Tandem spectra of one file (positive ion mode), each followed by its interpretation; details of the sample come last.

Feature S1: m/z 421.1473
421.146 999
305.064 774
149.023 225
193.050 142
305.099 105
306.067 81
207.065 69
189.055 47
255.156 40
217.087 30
C19H26NaO9+; most likely C19H26O9 as [M+Na]+. No structure assigned. Eluted at 753 s.
Fragment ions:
421.146 C19H26NaO9+ (precursor)
305.099 C14H18NaO6+
305.064 C13H14NaO7+
207.065 C11H11O4+
193.050 C10H9O4+
189.055 C11H9O3+
149.023 C8H5O3+

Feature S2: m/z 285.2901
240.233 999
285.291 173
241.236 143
C17H37N2O+; most likely C17H36N2O as [M+H]+. No structure assigned. Eluted at 756 s.
Fragment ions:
285.291 C17H37N2O+ (precursor)
240.233 C15H30NO+ loss of C2H7N
Possible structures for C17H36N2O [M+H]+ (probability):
0.30 N-[3-(Dimethylamino)propyl]dodecanamide, CCCCCCCCCCCC(=O)NCCCN(C)C
0.05 N-[2-(dimethylamino)ethyl]tridecanamide, CCCCCCCCCCCCC(=O)NCCN(C)C
0.04 N-[3-(ethylamino)propyl]dodecanamide, CCCCCCCCCCCC(=O)NCCCNCC
0.61 something else

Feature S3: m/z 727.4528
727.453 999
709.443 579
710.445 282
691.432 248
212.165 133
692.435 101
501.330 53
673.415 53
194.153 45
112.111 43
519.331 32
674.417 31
C41H63N2O9+; most likely C41H62N2O9 as [M+H]+. No structure assigned. Eluted at 746 s.
Fragment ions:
727.453 C41H63N2O9+ (precursor)
709.443 C41H61N2O8+ loss of H2O
691.432 C41H59N2O7+ loss of 2 H2O
519.331 C30H47O7+
212.165 C12H22NO2+
194.153 C12H20NO+
112.111 C7H14N+

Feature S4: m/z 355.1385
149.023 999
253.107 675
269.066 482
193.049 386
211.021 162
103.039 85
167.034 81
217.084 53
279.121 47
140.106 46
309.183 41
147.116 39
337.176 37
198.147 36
C17H23O8+; most likely C17H22O8 as [M+H]+. No structure assigned. Eluted at 659 s.
Fragment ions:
269.066 C12H13O7+ loss of C5H10O
253.107 C13H17O5+
193.049 C10H9O4+
167.034 C8H7O4+
149.023 C8H5O3+
103.039 C4H7O3+

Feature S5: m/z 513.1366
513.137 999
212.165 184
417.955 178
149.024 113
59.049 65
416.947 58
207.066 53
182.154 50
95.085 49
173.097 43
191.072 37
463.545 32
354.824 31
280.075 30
Best ion formula, uncertain: C24H26NaO11+. This scan alone may not settle the call. Eluted at 715 s.

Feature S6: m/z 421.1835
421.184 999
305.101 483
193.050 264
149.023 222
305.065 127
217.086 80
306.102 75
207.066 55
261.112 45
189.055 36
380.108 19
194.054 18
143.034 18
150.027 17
C20H30NaO8+; most likely C20H30O8 as [M+Na]+. No structure assigned. Eluted at 737 s.

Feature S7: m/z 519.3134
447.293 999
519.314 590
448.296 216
C24H48NaO10+; most likely C24H48O10 as [M+Na]+. No structure assigned. Eluted at 784 s.
Fragment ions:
519.314 C24H48NaO10+ (precursor)
447.293 C21H44NaO8+ loss of C3H4O2
Possible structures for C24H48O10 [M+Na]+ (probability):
0.22 CC(O)COC(C)COC(C)COC(C)COC(C)COC(C)COC(C)COCCC(=O)O
0.04 CC(O)COC(C)COC(C)COC(C)COC(C)COC(C)COC(C)COC(C)C(=O)O (in silico)
0.03 CCCCCCCOCCOCCOCCOCCOCCOCCOCCOCCC(=O)O
0.03 CC(CO)OCC(C)OCC(C)OCC(C)OCC(C)OCC(C)OCC(C)OCCC(=O)O (in silico)
0.68 something else

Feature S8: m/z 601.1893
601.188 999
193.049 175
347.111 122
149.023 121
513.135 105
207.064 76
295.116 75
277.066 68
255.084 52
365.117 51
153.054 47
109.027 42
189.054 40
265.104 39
Best ion formula, uncertain: C28H34NaO13+. Eluted at 723 s.
Fragment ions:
601.188 C28H34NaO13+ (precursor)
513.135 C24H26NaO11+ loss of C4H8O2
365.117 C25H17O3+
347.111 C18H19O7+
265.104 C12H18NaO5+
255.084 C10H16NaO6+
207.064 C11H11O4+
193.049 C10H9O4+
189.054 C11H9O3+
153.054 C8H9O3+
149.023 C8H5O3+
109.027 C6H5O2+
Possible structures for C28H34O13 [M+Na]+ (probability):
0.09 O=C(OCCOCCO)c1ccc(C(=O)OCCOCCOC(=O)c2ccc(C(=O)OCCOCCO)cc2)cc1 (in silico)
0.05 O=C(OCCOCCO)c1ccccc1C(=O)OCCOCCOC(=O)c1ccccc1C(=O)OCCOCCO
0.86 something else

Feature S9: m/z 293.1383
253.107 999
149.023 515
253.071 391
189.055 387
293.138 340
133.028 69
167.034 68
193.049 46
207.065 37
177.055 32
Best ion formula, uncertain: C16H21O5+. Eluted at 776 s.
Fragment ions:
293.138 C16H21O5+ (precursor)
253.107 C13H17O5+ loss of C3H4
193.049 C10H9O4+
189.055 C11H9O3+
167.034 C8H7O4+
149.023 C8H5O3+
133.028 C8H5O2+

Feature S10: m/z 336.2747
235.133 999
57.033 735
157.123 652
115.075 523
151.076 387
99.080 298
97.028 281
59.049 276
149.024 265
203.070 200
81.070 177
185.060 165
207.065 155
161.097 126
C17H38NO5+; most likely C17H34O5 as [M+NH4]+. No structure assigned. Eluted at 699 s.
Fragment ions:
161.097 C11H13O+
157.123 C9H17O2+
151.076 C9H11O2+
115.075 C6H11O2+
99.080 C6H11O+
97.028 C5H5O2+
81.070 C6H9+
59.049 C3H7O+
57.033 C3H5O+

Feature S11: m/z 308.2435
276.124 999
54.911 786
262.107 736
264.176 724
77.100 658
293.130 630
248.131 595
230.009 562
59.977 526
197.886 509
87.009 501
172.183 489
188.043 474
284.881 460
Best ion formula, uncertain: C15H34NO5+. Another ion of the same compound would help confirm this. Eluted at 701 s.

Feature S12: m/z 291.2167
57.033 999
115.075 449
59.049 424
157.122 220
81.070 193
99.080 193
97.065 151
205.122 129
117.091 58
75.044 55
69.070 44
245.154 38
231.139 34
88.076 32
[M+H]+ of C15H30O5; a weak lead is C=CCOCC(C)OCC(C)OCC(C)OCC(C)O or something close to it. Eluted at 695 s.
Fragment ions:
157.122 C9H17O2+
117.091 C6H13O2+
115.075 C6H11O2+
99.080 C6H11O+
97.065 C6H9O+
81.070 C6H9+
75.044 C3H7O2+
69.070 C5H9+
59.049 C3H7O+
57.033 C3H5O+
Possible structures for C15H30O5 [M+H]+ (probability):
0.40 C=CCOCC(C)OCC(C)OCC(C)OCC(C)O
0.18 2-[2-[2-(2-prop-2-enoxypropoxy)propoxy]propoxy]propan-1-ol, C=CCOC(C)COC(C)COC(C)COC(C)CO
0.42 something else

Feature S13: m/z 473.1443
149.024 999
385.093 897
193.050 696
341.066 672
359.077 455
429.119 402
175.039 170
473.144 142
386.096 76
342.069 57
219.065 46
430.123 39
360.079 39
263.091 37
[M+H]+ of C24H24O10; a weak lead is O=C1OCCOCCOC(=O)c2cccc(c2)C(=O)OCCOCCOC(=O)c2cccc1c2 or something close to it. Eluted at 717 s.
Fragment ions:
473.144 C24H25O10+ (precursor)
359.077 C18H15O8+
219.065 C12H11O4+
193.050 C10H9O4+
175.039 C10H7O3+
149.024 C8H5O3+
Possible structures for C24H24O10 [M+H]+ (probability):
0.30 O=C1OCCOCCOC(=O)c2ccc(cc2)C(=O)OCCOCCOC(=O)c2ccc1cc2
0.10 O=C1OCCOCCOC(=O)c2cccc(c2)C(=O)OCCOCCOC(=O)c2cccc1c2
0.05 O=C1OCCOCCOC(=O)c2ccccc2C(=O)OCCOCCOC(=O)c2ccccc21
0.55 something else

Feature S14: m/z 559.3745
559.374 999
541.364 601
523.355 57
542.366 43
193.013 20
Best ion formula, uncertain: C32H51N2O6+. Eluted at 670 s.
Fragment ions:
559.374 C32H51N2O6+ (precursor)
541.364 C32H49N2O5+ loss of H2O
Possible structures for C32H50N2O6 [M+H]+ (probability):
0.12 CC1CC(C)CC(C)C(O)C(C#N)=CC=CCC(C2CCCC2C(=O)N2CCOCC2)OC(=O)CC(O)C(C)C1
0.04 CC1(C)CC(C(CC(=O)O)NC(=O)CON=C2C=C3CCC4C(CCC5(C)C4CCC5(C)O)C3(C)CC2)CCO1
0.84 something else

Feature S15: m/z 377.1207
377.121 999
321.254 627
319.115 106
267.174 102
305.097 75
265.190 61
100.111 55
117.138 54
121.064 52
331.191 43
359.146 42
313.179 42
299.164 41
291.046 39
Best ion formula, uncertain: C17H22NaO8+. This scan alone may not settle the call. Eluted at 672 s.

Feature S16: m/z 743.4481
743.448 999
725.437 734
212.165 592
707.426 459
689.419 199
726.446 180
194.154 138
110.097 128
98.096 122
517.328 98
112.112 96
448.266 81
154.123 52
Best ion formula, uncertain: C41H63N2O10+. Eluted at 753 s.
Fragment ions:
743.448 C41H63N2O10+ (precursor)
725.437 C41H61N2O9+ loss of H2O
707.426 C41H59N2O8+ loss of 2 H2O
517.328 C29H45N2O6+
212.165 C12H22NO2+
194.154 C12H20NO+
154.123 C9H16NO+
112.112 C7H14N+
110.097 C7H12N+
98.096 C6H12N+

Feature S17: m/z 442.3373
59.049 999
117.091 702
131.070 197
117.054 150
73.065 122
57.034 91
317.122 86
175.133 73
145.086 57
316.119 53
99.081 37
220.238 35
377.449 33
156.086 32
[M+NH4]+ of C21H44O8, probably PPG (7), CC(O)COC(C)COC(C)COC(C)COC(C)COC(C)COC(C)CO. Eluted at 676 s.
Fragment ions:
175.133 C9H19O3+
145.086 C7H13O3+
131.070 C6H11O3+
117.091 C6H13O2+
117.054 C5H9O3+
73.065 C4H9O+
59.049 C3H7O+
57.034 C3H5O+
Possible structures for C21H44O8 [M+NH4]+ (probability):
0.85 PPG (7), CC(O)COC(C)COC(C)COC(C)COC(C)COC(C)COC(C)CO
0.15 something else

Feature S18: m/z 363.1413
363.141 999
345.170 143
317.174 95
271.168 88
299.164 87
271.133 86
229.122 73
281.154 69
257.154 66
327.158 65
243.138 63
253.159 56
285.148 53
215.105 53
C17H24NaO7+; most likely C17H24O7 as [M+Na]+. No structure assigned. Likely class: Benzene and substituted derivatives. Another ion of the same compound would help confirm this. Eluted at 649 s.
Fragment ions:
363.141 C17H24NaO7+ (precursor)
271.133 C17H19O3+ loss of H5NaO4
243.138 C16H19O2+
229.122 C15H17O2+
215.105 C14H15O2+

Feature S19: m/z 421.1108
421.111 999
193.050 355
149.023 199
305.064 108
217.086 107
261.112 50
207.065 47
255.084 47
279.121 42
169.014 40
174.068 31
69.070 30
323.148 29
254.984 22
C18H22NaO10+; most likely C18H22O10 as [M+Na]+. No structure assigned. Another ion of the same compound would help confirm this. Eluted at 760 s.
Fragment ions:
421.111 C18H22NaO10+ (precursor)
305.064 C13H14NaO7+
261.112 C15H17O4+
255.084 C10H16NaO6+
217.086 C13H13O3+
207.065 C11H11O4+
193.050 C10H9O4+
169.014 C7H5O5+
149.023 C8H5O3+
69.070 C5H9+

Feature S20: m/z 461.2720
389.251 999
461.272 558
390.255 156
C21H42NaO9+; most likely C21H42O9 as [M+Na]+. No structure assigned. Eluted at 696 s.
Fragment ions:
461.272 C21H42NaO9+ (precursor)
389.251 C18H38NaO7+ loss of C3H4O2
Possible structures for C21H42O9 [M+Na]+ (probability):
0.24 CC(O)COC(C)COC(C)COC(C)COC(C)COC(C)COCCC(=O)O
0.11 CC(O)COC(C)COC(C)COC(C)COC(C)COC(C)COC(C)C(=O)O (in silico)
0.65 something else

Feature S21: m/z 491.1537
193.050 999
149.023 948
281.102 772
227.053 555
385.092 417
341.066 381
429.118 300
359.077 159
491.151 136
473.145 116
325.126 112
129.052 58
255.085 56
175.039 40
[M+H]+ of C24H26O11; a weak lead is O=C(OCCO)c1ccc(C(=O)OCCOC(=O)c2ccc(C(=O)OCCOCCO)cc2)cc1 or something close to it. This scan alone may not settle the call. Eluted at 714 s.
Fragment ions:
491.151 C24H27O11+ (precursor)
473.145 C24H25O10+ loss of H2O
429.118 C22H21O9+ loss of C2H6O2
385.092 C20H17O8+
359.077 C18H15O8+
341.066 C18H13O7+
281.102 C14H17O6+
255.085 C12H15O6+
193.050 C10H9O4+
175.039 C10H7O3+
149.023 C8H5O3+
Possible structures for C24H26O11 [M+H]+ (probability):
0.22 O=C(OCCO)c1ccc(C(=O)OCCOC(=O)c2ccc(C(=O)OCCOCCO)cc2)cc1
0.78 something else

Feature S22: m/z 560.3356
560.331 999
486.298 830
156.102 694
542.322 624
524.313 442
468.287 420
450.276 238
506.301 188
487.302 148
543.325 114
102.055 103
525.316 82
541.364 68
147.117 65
Precursor loses 2 H2O to 524.313. Fragments with one fitting formula: 156.102 C8H14NO2+, 147.117 C11H15+, 102.055 C4H8NO2+. Eluted at 697 s.

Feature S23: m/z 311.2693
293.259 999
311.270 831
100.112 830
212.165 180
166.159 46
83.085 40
Tentatively 1,8-diazacycloicosane-9,20-dione, O=C1CCCCCCCCCCC(=O)NCCCCCCN1 (C18H34N2O2, [M+H]+). Eluted at 685 s.
Fragment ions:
311.270 C18H35N2O2+ (precursor)
293.259 C18H33N2O+ loss of H2O
212.165 C12H22NO2+ loss of C6H13N
166.159 C11H20N+
100.112 C6H14N+
83.085 C6H11+
Possible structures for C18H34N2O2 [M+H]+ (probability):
0.52 1,8-diazacycloicosane-9,20-dione, O=C1CCCCCCCCCCC(=O)NCCCCCCN1
0.48 something else

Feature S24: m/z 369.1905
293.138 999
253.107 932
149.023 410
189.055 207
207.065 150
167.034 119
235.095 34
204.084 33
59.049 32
C19H29O7+; most likely C19H28O7 as [M+H]+. No structure assigned. Eluted at 781 s.
Fragment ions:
293.138 C16H21O5+ loss of C3H8O2
253.107 C13H17O5+
207.065 C11H11O4+
189.055 C11H9O3+
167.034 C8H7O4+
149.023 C8H5O3+

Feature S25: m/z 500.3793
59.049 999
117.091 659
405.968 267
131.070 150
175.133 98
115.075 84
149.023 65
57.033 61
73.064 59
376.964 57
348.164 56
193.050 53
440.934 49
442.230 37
[M+NH4]+ of C24H50O9, probably PPG (8), CC(O)COC(C)COC(C)COC(C)COC(C)COC(C)COC(C)COC(C)CO. Eluted at 763 s.
Fragment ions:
175.133 C9H19O3+
149.023 C8H5O3+
131.070 C6H11O3+
117.091 C6H13O2+
115.075 C6H11O2+
73.064 C4H9O+
59.049 C3H7O+
57.033 C3H5O+
Possible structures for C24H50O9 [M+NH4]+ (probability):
0.78 PPG (8), CC(O)COC(C)COC(C)COC(C)COC(C)COC(C)COC(C)COC(C)CO
0.22 something else

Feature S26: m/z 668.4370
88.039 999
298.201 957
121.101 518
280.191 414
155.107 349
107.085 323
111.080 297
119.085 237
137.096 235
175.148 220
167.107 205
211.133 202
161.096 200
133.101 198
Best ion formula, uncertain: C36H62NO10+. Eluted at 690 s.
Fragment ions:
298.201 C16H28NO4+
280.191 C16H26NO3+
211.133 C12H19O3+
175.148 C13H19+
167.107 C10H15O2+
161.096 C11H13O+
155.107 C9H15O2+
137.096 C9H13O+
133.101 C10H13+
121.101 C9H13+
119.085 C9H11+
111.080 C7H11O+
107.085 C8H11+
88.039 C3H6NO2+

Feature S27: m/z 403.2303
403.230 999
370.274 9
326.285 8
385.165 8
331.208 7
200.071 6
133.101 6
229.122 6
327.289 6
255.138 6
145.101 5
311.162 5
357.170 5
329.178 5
Best ion formula, uncertain: C24H35O3S+. This scan alone may not settle the call. Eluted at 674 s.

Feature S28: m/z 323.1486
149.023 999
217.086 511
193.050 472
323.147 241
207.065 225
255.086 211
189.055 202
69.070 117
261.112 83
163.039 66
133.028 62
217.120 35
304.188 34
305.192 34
C17H23O6+; most likely C17H22O6 as [M+H]+. No structure assigned. Eluted at 655 s.
Fragment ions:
323.147 C17H23O6+ (precursor)
261.112 C15H17O4+ loss of C2H6O2
255.086 C12H15O6+ loss of C5H8
217.086 C13H13O3+
207.065 C11H11O4+
193.050 C10H9O4+
189.055 C11H9O3+
163.039 C9H7O3+
149.023 C8H5O3+
133.028 C8H5O2+
69.070 C5H9+

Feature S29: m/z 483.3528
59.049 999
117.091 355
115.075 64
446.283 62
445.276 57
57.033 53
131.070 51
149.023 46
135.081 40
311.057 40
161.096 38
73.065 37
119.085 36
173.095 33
[M+H]+ of C24H50O9, probably PPG (8), CC(O)COC(C)COC(C)COC(C)COC(C)COC(C)COC(C)COC(C)CO. Likely class: Organooxygen compounds. Eluted at 774 s.
Fragment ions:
149.023 C8H5O3+
135.081 C9H11O+
131.070 C6H11O3+
117.091 C6H13O2+
115.075 C6H11O2+
59.049 C3H7O+
57.033 C3H5O+
Possible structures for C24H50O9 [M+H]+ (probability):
0.73 PPG (8), CC(O)COC(C)COC(C)COC(C)COC(C)COC(C)COC(C)COC(C)CO
0.04 CC(O)COC(C)COC(C)COC(C)COCC(C)OCC(C)OCC(C)OCC(C)O
0.04 CC(O)COCC(C)OC(C)(C)OC(C)COCC(C)OC(C)(C)OC(C)COCC(C)O
0.19 something else

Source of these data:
Source given for the study: environmental samples
MS platform: Q Exactive
Preparation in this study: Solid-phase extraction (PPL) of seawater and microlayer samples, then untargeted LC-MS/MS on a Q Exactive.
This injection: extract: solid-phase extraction (PPL); material: dissolved organic matter; setting: seaspray mesocosm
Project: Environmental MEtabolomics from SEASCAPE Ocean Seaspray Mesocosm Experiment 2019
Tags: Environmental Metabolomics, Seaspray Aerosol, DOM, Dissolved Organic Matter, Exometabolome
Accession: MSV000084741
